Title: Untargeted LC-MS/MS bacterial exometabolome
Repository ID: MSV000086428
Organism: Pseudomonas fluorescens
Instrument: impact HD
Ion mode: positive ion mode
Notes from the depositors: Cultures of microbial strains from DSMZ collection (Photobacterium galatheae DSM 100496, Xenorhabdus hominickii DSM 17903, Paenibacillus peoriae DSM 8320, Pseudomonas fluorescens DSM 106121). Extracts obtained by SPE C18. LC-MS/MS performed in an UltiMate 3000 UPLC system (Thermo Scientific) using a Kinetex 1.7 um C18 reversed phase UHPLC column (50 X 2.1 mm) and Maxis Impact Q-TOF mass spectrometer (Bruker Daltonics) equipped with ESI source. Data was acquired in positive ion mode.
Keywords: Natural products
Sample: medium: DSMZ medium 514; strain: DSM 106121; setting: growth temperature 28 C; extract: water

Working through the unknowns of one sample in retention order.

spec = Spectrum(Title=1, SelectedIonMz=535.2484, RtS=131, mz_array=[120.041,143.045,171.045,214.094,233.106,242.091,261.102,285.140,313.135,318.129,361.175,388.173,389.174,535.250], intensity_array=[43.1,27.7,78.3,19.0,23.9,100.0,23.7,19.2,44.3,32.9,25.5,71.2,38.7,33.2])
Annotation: Formula: undetermined. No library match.

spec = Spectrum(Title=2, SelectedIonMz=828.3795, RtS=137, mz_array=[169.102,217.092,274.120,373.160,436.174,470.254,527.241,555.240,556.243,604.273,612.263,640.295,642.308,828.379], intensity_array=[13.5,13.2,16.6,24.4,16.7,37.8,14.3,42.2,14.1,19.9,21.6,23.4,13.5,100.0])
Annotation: By mass alone: 169.102 C13H13+. Formula: undetermined. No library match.

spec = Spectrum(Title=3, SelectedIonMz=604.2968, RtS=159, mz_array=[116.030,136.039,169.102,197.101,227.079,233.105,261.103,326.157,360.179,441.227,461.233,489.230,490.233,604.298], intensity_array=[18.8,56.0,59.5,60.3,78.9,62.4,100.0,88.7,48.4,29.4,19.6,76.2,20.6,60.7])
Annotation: By mass alone: 169.102 C13H13+. Ranked ion formulas (unconfirmed): C32H46NO8S+ (97% of fragment height). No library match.
